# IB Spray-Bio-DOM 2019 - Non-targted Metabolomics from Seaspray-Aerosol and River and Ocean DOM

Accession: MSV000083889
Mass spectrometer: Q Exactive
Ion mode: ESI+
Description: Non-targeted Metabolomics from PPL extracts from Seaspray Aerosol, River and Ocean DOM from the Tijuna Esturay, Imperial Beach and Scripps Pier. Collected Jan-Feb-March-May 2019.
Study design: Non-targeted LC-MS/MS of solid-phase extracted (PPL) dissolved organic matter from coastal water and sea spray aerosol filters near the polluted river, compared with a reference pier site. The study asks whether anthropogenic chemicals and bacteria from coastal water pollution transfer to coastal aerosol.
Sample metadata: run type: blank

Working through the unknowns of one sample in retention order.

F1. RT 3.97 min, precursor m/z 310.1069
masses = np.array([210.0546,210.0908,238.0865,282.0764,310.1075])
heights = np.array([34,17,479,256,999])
annotation = ["C13H8NO2+ loss of C5H8O2","","C15H12NO2+ loss of C3H4O2","C16H12NO4+ loss of C2H4","precursor"]
Call: Best ion formula, uncertain: C18H16NO4+. Estimated probability 0.58.

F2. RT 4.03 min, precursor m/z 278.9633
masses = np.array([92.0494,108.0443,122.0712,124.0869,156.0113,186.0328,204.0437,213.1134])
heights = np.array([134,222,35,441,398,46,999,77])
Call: No formula scored well. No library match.

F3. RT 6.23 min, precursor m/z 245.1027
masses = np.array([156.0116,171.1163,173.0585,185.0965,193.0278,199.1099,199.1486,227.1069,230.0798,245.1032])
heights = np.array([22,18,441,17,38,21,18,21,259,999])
annotation = ["","","C9H7N3O+•","","","","","","C11H10N4O2+•","precursor"]
Call: Best ion formula, uncertain: C12H13N4O2+. Estimated probability 0.52.

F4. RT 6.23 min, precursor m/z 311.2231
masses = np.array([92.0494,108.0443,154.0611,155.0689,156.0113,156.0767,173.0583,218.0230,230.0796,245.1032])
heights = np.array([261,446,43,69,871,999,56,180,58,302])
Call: Small ions: 108.0443 C6H6NO+, 92.0494 C6H6N+. No formula scored well. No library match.

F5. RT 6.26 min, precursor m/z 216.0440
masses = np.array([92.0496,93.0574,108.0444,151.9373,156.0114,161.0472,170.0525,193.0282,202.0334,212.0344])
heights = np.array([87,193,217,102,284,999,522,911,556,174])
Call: Small ions: 108.0444 C6H6NO+, 92.0496 C6H6N+. No formula scored well. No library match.

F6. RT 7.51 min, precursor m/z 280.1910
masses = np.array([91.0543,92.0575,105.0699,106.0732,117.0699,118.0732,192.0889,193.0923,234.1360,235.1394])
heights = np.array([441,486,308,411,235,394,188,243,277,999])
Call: Small ions: 117.0699 C9H9+, 105.0699 C8H9+, 91.0543 C7H7+. Often a marker: 91.0543 (benzyl or tropylium); isomers are possible. No formula scored well. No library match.

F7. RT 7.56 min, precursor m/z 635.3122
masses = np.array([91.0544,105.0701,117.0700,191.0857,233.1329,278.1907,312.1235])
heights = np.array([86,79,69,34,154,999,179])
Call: Small ions: 117.0700 C9H9+, 105.0701 C8H9+, 91.0544 C7H7+. Formula candidates: C39H43N2O6+ 0.39. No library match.

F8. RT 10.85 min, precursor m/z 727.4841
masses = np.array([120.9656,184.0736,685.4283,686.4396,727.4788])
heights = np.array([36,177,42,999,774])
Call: Best ion formula, uncertain: C45H69NaO4P+. This ion alone may not settle the call.

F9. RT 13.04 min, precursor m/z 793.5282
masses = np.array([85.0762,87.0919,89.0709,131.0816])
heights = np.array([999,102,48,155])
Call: Small ions: 131.0816 C5H11N2O2+, 87.0919 C4H11N2+, 85.0762 C4H9N2+. No formula scored well. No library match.
